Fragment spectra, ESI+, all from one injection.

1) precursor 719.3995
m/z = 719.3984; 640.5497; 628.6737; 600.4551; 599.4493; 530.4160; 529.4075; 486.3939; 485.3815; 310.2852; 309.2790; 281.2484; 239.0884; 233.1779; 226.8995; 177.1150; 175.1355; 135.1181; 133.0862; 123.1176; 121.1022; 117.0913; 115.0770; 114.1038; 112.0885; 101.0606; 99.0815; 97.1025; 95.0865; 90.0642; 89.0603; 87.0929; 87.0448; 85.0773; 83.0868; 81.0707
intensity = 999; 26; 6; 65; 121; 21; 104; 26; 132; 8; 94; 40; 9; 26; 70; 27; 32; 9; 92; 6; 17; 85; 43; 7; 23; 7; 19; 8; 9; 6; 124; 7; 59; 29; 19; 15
By mass alone: 133.0862 C6H13O3+, 117.0913 C6H13O2+, 101.0606 C5H9O2+, 89.0603 C4H9O2+, 87.0448 C4H7O2+, 81.0707 C6H9+. tR 395 s.

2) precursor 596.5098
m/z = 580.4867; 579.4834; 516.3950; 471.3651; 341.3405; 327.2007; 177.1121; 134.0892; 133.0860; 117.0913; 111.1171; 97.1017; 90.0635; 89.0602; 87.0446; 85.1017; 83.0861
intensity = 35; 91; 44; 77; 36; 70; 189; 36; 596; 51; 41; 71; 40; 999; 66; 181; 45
[M+NH4]+ of C32H66O8; a weak lead is CCCCCCCCCCCCCCCCCCOCCOCCOCCOCCOCCOCCOCCO or something close to it. Likely class: Organooxygen compounds. (p = 0.56). tR 379 s.
Possible structures for C32H66O8 [M+NH4]+ (probability): CCCCCCCCCCCCCCCCCCOCCOCCOCCOCCOCCOCCOCCO: 0.56 | something else: 0.44
Annotated peaks: 579.4834 C32H67O8+ (NH3 lost) | 327.2007 C14H31O8+ | 117.0913 C6H13O2+ | 111.1171 C8H15+ | 97.1017 C7H13+ | 87.0446 C4H7O2+ | 85.1017 C6H13+ | 83.0861 C6H11+

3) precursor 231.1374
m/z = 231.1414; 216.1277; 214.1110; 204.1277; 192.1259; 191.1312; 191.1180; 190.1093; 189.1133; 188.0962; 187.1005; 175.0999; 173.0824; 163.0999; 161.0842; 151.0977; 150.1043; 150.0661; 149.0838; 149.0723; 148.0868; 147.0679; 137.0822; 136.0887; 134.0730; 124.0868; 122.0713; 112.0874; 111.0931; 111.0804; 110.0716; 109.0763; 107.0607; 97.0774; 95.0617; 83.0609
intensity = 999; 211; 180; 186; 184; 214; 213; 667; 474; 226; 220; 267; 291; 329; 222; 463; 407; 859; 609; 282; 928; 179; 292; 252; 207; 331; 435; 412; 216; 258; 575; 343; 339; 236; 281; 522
Neutral losses: NH3 to 214.1110, HCN to 204.1277. By mass alone: 124.0868 C6H10N3+, 109.0763 C6H9N2+, 83.0609 C4H7N2+. tR 447 s.

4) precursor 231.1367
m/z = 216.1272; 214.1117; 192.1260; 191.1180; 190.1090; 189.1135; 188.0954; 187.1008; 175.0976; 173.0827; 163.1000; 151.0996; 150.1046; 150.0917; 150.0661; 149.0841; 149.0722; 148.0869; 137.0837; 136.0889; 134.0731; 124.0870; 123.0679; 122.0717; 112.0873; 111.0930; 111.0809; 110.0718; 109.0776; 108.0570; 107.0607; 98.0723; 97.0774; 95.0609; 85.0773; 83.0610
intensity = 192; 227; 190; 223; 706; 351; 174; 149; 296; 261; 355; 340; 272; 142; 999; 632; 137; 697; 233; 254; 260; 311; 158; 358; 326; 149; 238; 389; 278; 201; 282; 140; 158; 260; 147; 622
Neutral losses: NH3 to 214.1117. By mass alone: 148.0869 C8H10N3+, 124.0870 C6H10N3+, 111.0809 C7H11O+, 95.0609 C5H7N2+, 83.0610 C4H7N2+. tR 410 s.

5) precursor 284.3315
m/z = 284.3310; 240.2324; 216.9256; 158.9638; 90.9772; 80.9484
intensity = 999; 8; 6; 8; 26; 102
Likely inorganic or metal-containing ion. (p = 0.80). tR 464 s.

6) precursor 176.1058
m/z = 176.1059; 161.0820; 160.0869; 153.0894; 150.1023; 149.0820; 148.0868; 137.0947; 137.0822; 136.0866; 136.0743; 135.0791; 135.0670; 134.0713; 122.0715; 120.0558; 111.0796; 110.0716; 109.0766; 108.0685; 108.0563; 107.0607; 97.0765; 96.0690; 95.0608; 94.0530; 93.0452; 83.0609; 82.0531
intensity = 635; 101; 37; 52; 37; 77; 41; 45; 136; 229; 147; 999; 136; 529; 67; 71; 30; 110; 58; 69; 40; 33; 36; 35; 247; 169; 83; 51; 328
By mass alone: 137.0822 C6H9N4+, 136.0866 C7H10N3+, 134.0713 C7H8N3+, 122.0715 C6H8N3+, 120.0558 C6H6N3+, 109.0766 C6H9N2+. tR 450 s.

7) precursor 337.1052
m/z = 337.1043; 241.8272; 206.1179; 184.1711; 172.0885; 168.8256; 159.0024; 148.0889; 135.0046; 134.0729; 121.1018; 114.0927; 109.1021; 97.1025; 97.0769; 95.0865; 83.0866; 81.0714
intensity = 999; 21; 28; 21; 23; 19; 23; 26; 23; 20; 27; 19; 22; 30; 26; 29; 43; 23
C18H18NaO5+; most likely C18H18O5 as [M+Na]+. No structure assigned. A better scan would help confirm this. (p = 0.71). tR 413 s.
Annotated peaks: 337.1043 C18H18NaO5+ (precursor) | 172.0885 C12H12O+• | 148.0889 C10H12O+• | 135.0046 C5H4NaO3+ | 134.0729 C9H10O+• | 121.1018 C9H13+ | 109.1021 C8H13+ | 95.0865 C7H11+ | 83.0866 C6H11+

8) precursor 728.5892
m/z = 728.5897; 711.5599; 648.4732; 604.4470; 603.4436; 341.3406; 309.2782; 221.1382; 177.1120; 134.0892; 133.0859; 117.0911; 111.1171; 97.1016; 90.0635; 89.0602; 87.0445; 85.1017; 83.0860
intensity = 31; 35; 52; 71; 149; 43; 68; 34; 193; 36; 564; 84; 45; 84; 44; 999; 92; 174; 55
[M+NH4]+ of C38H78O11; a weak lead is CCCCCCCCCCCCCCCCCCOCCOCCOCCOCCOCCOCCOCCOCCOCCOCCO or something close to it. Likely class: Organooxygen compounds. (p = 0.52). tR 378 s.
Possible structures for C38H78O11 [M+NH4]+ (probability): CCCCCCCCCCCCCCCCCCOCCOCCOCCOCCOCCOCCOCCOCCOCCOCCO: 0.52 | something else: 0.48
Annotated peaks: 728.5897 C38H82NO11+ (precursor) | 341.3406 C22H45O2+ | 309.2782 C20H37O2+ | 117.0911 C6H13O2+ | 111.1171 C8H15+ | 97.1016 C7H13+ | 87.0445 C4H7O2+ | 85.1017 C6H13+ | 83.0860 C6H11+

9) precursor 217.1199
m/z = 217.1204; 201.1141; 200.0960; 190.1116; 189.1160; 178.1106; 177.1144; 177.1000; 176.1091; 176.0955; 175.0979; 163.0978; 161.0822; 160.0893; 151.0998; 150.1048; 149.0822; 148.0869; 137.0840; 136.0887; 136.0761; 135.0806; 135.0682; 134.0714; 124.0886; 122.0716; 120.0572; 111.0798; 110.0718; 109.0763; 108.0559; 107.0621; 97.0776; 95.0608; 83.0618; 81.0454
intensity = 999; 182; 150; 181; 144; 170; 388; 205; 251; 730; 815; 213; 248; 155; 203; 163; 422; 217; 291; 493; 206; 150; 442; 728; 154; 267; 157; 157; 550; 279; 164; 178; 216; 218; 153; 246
Ion formula probably C10H13N6+. This spectrum alone may not be enough to confirm it. tR 400 s.

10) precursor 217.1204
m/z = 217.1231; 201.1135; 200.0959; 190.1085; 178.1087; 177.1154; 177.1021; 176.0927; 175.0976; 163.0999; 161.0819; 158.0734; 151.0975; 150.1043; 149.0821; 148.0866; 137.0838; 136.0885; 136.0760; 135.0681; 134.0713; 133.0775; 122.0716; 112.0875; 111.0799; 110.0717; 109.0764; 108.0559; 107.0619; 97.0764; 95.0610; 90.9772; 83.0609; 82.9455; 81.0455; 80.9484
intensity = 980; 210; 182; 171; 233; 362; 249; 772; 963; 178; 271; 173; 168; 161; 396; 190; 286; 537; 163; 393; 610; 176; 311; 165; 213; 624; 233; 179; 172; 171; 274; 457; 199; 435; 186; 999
By mass alone: 148.0866 C8H10N3+, 134.0713 C7H8N3+, 109.0764 C6H9N2+, 97.0764 C5H9N2+, 95.0610 C5H7N2+, 83.0609 C4H7N2+, 81.0455 C4H5N2+. tR 447 s.

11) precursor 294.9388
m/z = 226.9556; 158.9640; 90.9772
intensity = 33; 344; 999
Likely inorganic or metal-containing ion. (p = 0.80). tR 434 s.

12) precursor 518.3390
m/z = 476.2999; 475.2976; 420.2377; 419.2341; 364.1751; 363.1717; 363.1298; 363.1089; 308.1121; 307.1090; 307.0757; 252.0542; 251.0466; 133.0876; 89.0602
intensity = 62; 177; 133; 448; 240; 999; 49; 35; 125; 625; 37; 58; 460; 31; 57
Ion formula probably C30H49NO4P+. (p = 0.70). tR 387 s.
Annotated peaks: 475.2976 C28H44O4P+ (C2H5N lost) | 419.2341 C24H36O4P+ (C6H13N lost) | 363.1717 C20H28O4P+ (C10H21N lost) | 307.1090 C16H20O4P+ | 251.0466 C12H12O4P+

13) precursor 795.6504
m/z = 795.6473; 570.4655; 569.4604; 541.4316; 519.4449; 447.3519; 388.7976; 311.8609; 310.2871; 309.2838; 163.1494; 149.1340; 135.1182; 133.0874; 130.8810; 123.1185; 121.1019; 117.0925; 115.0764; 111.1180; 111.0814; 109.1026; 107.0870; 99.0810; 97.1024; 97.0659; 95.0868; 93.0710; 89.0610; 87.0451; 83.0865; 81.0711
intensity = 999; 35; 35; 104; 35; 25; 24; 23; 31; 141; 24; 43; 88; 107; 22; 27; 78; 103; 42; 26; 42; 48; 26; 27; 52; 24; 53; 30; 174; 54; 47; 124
Ion formula probably C51H87O6+. tR 437 s.

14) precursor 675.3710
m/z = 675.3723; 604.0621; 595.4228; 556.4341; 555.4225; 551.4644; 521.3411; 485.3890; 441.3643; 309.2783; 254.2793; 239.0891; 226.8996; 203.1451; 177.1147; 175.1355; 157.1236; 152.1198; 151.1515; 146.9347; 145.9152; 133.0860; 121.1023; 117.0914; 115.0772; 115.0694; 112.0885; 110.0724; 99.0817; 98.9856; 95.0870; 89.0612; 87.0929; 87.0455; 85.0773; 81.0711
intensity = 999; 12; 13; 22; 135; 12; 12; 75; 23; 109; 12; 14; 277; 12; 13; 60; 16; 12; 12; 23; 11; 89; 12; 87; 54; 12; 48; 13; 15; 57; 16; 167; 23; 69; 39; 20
By mass alone: 133.0860 C6H13O3+, 117.0914 C6H13O2+. tR 398 s.

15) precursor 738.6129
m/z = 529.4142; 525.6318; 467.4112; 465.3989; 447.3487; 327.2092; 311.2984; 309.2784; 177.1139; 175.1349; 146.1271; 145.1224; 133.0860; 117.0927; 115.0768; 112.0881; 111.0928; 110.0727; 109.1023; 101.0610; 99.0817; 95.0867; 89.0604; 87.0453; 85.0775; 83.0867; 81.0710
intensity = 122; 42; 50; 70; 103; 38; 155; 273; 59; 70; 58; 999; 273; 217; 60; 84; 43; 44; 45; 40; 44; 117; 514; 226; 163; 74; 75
By mass alone: 145.1224 C8H17O2+, 133.0860 C6H13O3+, 89.0604 C4H9O2+. tR 387 s.

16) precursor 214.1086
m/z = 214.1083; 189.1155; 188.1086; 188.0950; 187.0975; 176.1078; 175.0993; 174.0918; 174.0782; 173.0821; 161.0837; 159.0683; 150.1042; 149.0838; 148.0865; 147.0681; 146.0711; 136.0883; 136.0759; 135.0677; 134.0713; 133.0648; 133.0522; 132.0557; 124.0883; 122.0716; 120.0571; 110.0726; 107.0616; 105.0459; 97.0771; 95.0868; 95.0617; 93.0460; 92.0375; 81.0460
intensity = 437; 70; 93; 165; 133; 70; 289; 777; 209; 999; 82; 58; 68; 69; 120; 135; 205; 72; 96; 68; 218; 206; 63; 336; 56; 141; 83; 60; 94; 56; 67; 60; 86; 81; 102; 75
Ion formula probably C11H12N5+. This spectrum alone may not be enough to confirm it. (p = 0.82). tR 453 s.
Annotated peaks: 214.1083 C11H12N5+ (precursor) | 187.0975 C10H11N4+ (HCN lost) | 174.0782 C8H8N5+ (C3H4 lost) | 173.0821 C9H9N4+ (C2H3N lost) | 148.0865 C8H10N3+ (C3H2N2 lost) | 146.0711 C8H8N3+ (C3H4N2 lost) | 134.0713 C7H8N3+ (C4H4N2 lost) | 132.0557 C7H6N3+ (C4H6N2 lost) | 122.0716 C6H8N3+ (C5H4N2 lost) | 97.0771 C5H9N2+ (C6H3N3 lost) | 92.0375 C5H4N2+•

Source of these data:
Organism listed for the study: Homo sapiens
Instrument: Q Exactive
Preparation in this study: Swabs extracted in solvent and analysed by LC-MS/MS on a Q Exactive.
Material: car surface swab
Area: passenger
Study: MS Group 3 through 3
